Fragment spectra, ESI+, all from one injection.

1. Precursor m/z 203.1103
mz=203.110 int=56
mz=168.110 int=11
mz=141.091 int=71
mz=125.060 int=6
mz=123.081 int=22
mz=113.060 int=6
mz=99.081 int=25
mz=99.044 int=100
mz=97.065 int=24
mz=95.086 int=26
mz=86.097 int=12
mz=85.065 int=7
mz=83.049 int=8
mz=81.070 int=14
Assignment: By mass alone: 141.091 C8H13O2+, 113.060 C6H9O2+, 99.081 C6H11O+, 99.044 C5H7O2+, 97.065 C6H9O+, 95.086 C7H11+, 85.065 C5H9O+, 83.049 C5H7O+, 81.070 C6H9+. Formula: undetermined. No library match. RT 63 s.

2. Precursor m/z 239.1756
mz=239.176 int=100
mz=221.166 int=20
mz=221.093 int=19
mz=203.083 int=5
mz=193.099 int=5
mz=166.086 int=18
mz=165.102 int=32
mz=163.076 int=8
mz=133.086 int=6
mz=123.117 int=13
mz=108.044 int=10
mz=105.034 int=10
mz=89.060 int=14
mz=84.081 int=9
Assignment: Best ion formula, uncertain: C13H23N2O2+. RT 65 s.
Assigned peaks: m/z 84.081 C5H10N+ | m/z 105.034 C7H5O+ | m/z 108.044 C6H6NO+ | m/z 123.117 C9H15+ | m/z 165.102 C9H13N2O+ (loss of C4H10O) | m/z 166.086 C9H12NO2+ (loss of C4H11N) | m/z 221.166 C13H21N2O+ (loss of H2O) | m/z 239.176 C13H23N2O2+ precursor

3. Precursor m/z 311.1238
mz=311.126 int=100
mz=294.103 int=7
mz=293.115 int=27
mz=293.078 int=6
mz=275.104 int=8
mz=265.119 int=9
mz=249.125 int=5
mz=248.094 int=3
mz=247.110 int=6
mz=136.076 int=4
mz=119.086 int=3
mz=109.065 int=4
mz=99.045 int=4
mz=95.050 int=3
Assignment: Mass differences fit 2 H2O to 275.104, CH2O2 to 265.119. By mass alone: 136.076 C8H10NO+, 109.065 C7H9O+, 99.045 C5H7O2+, 95.050 C6H7O+. Formula: undetermined. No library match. RT 58 s.

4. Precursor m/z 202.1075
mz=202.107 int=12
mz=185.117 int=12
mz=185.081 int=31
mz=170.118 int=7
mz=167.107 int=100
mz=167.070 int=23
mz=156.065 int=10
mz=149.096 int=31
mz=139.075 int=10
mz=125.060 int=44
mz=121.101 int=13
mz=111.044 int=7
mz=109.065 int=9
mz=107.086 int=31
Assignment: Best ion formula, uncertain: C9H16NO4+. RT 56 s.

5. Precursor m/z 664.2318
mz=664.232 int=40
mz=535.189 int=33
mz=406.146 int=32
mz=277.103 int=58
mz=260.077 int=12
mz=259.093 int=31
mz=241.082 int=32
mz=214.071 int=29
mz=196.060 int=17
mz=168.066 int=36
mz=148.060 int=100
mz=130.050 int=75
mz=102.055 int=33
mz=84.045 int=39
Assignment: [M+H]+ of C25H37N5O16; a weak lead is NC(CCC(=O)NC(CCC(=O)NC(CCC(=O)O)C(=O)NC(CCC(=O)NC(CCC(=O)O)C(=O)O)C(=O)O)C(=O)O)C(=O)O or something close to it. Class: Carboxylic acids and derivatives. RT 54 s.
Assigned peaks: m/z 84.045 C4H6NO+ | m/z 102.055 C4H8NO2+ | m/z 130.050 C5H8NO3+ | m/z 148.060 C5H10NO4+ | m/z 168.066 C8H10NO3+ | m/z 196.060 C9H10NO4+ | m/z 214.071 C9H12NO5+ | m/z 241.082 C10H13N2O5+ | m/z 259.093 C10H15N2O6+ | m/z 260.077 C10H14NO7+ | m/z 277.103 C10H17N2O7+ | m/z 406.146 C15H24N3O10+ | m/z 535.189 C20H31N4O13+ | m/z 664.232 C25H38N5O16+ precursor
Ranked candidates for C25H37N5O16 [M+H]+: 0.23 gamma-Glu-gamma-Glu-gamma-Glu-gamma-Glu-Glu, NC(CCC(=O)NC(CCC(=O)NC(CCC(=O)NC(CCC(=O)NC(CCC(=O)O)C(=O)O)C(=O)O)C(=O)O)C(=O)O)C(=O)O | 0.06 NC(CCC(=O)NC(CCC(=O)O)C(=O)NC(CCC(=O)NC(CCC(=O)NC(CCC(=O)O)C(=O)O)C(=O)O)C(=O)O)C(=O)O | 0.04 NC(CCC(=O)NC(CCC(=O)NC(CCC(=O)O)C(=O)NC(CCC(=O)NC(CCC(=O)O)C(=O)O)C(=O)O)C(=O)O)C(=O)O | 0.04 NC(CCC(=O)NC(CCC(=O)NC(CCC(=O)O)C(=O)NC(CCC(=O)O)C(=O)NC(CCC(=O)O)C(=O)O)C(=O)O)C(=O)O | 0.63 something else

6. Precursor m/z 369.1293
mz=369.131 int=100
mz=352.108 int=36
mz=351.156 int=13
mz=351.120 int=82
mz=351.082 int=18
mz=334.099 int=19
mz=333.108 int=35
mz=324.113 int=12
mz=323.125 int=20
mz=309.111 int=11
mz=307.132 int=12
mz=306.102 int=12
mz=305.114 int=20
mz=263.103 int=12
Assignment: The ion is C16H21N2O8+. A better scan would help confirm this. RT 64 s.

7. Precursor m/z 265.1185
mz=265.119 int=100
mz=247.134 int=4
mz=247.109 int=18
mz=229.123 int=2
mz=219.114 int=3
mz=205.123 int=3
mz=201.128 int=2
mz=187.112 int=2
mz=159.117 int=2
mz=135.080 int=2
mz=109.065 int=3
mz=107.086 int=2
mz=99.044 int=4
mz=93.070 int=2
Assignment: The ion is C13H17N2O4+. RT 67 s.

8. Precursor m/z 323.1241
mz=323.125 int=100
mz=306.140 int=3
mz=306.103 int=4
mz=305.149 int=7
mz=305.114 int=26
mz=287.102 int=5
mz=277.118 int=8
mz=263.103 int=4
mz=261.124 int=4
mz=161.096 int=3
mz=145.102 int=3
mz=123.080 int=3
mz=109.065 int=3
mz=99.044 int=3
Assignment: The ion is C15H19N2O6+. A better scan would help confirm this. RT 67 s.
Assigned peaks: m/z 99.044 C5H7O2+ | m/z 109.065 C7H9O+ | m/z 123.080 C8H11O+ | m/z 145.102 C11H13+ | m/z 161.096 C11H13O+ | m/z 261.124 C14H17N2O3+ (loss of CH2O3) | m/z 263.103 C13H15N2O4+ (loss of C2H4O2) | m/z 277.118 C14H17N2O4+ (loss of CH2O2) | m/z 287.102 C15H15N2O4+ (loss of 2 H2O) | m/z 305.114 C15H17N2O5+ (loss of H2O) | m/z 323.125 C15H19N2O6+ precursor

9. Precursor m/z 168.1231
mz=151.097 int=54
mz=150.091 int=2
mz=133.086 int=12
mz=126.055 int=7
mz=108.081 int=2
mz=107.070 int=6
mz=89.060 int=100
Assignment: Likely Triethylene glycol, OCCOCCOCCO (C6H14O4, [M+NH4]+). Class: Organooxygen compounds. RT 62 s.
Assigned peaks: m/z 89.060 C4H9O2+ (piece *CCOCCO) | m/z 107.070 C4H11O3+ (piece *OCCOCCO) | m/z 133.086 C6H13O3+ (loss of H2O + NH3) | m/z 151.097 C6H15O4+ (loss of NH3)
Ranked candidates for C6H14O4 [M+NH4]+: 0.81 Triethylene glycol, OCCOCCOCCO | 0.19 something else

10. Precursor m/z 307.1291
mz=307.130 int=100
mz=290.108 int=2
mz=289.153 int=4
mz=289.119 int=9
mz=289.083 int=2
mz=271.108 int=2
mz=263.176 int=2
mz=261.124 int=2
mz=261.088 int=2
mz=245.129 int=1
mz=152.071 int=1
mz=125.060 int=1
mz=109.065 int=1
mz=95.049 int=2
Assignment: C15H19N2O5+; most likely C15H18N2O5 as [M+H]+. No structure assigned. RT 63 s.
Assigned peaks: m/z 95.049 C6H7O+ | m/z 109.065 C7H9O+ | m/z 125.060 C7H9O2+ | m/z 152.071 C8H10NO2+ | m/z 245.129 C14H17N2O2+ (loss of CH2O3) | m/z 261.088 C13H13N2O4+ (loss of C2H6O) | m/z 261.124 C14H17N2O3+ (loss of CH2O2) | m/z 271.108 C15H15N2O3+ (loss of 2 H2O) | m/z 289.119 C15H17N2O4+ (loss of H2O) | m/z 307.130 C15H19N2O5+ precursor

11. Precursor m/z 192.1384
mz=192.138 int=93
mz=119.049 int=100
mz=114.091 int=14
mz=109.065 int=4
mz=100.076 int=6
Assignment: [M+H]+ of C12H17NO; a weak lead is DEET, CCN(CC)C(=O)c1cccc(C)c1 or something close to it. Class: Benzene and substituted derivatives. RT 55 s.
Assigned peaks: m/z 100.076 C5H10NO+ (loss of C7H8) | m/z 114.091 C6H12NO+ (loss of C6H6) | m/z 119.049 C8H7O+ (loss of C4H11N) | m/z 192.138 C12H18NO+ precursor
Ranked candidates for C12H17NO [M+H]+: 0.35 DEET, CCN(CC)C(=O)c1cccc(C)c1 | 0.04 N,N-diethyl-4-methylbenzamide, CCN(CC)C(=O)c1ccc(C)cc1 | 0.61 something else

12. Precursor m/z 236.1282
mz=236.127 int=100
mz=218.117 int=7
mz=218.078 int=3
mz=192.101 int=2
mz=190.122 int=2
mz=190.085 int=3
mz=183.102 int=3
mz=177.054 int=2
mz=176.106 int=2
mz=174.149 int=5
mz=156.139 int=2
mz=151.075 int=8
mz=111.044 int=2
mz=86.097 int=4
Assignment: C13H18NO3+; most likely C13H17NO3 as [M+H]+. No structure assigned. RT 60 s.
Assigned peaks: m/z 86.097 C5H12N+ | m/z 111.044 C6H7O2+ | m/z 151.075 C9H11O2+ (loss of C4H7NO) | m/z 176.106 C11H14NO+ (loss of C2H4O2) | m/z 177.054 C10H9O3+ (loss of C3H9N) | m/z 183.102 C10H15O3+ (loss of C3H3N) | m/z 190.122 C12H16NO+ (loss of CH2O2) | m/z 192.101 C11H14NO2+ (loss of C2H4O) | m/z 218.117 C13H16NO2+ (loss of H2O) | m/z 236.127 C13H18NO3+ precursor

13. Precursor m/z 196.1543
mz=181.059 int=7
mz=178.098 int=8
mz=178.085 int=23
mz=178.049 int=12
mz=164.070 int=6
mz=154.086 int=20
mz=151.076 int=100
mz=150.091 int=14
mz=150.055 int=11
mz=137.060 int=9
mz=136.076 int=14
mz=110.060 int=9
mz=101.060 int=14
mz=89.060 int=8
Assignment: Best ion formula, uncertain: C8H22NO4+. A better scan would help confirm this. RT 60 s.

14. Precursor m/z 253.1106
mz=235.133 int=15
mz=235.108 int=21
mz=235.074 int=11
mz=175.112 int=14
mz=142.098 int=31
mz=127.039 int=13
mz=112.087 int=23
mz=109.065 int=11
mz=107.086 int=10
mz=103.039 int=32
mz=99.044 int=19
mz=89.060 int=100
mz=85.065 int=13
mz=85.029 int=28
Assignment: By mass alone: 142.098 C6H12N3O+, 112.087 C5H10N3+, 109.065 C7H9O+, 107.086 C8H11+, 103.039 C4H7O3+, 89.060 C4H9O2+, 85.065 C5H9O+. Formula: undetermined. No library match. RT 57 s.

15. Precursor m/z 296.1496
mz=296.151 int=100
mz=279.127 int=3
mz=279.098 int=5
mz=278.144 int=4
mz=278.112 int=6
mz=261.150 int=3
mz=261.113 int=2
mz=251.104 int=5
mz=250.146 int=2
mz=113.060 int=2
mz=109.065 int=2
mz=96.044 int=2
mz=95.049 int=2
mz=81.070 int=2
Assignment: Best ion formula, uncertain: C15H22NO5+. RT 58 s.

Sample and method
Source given for the study: environmental samples
Instrument: Q Exactive
Study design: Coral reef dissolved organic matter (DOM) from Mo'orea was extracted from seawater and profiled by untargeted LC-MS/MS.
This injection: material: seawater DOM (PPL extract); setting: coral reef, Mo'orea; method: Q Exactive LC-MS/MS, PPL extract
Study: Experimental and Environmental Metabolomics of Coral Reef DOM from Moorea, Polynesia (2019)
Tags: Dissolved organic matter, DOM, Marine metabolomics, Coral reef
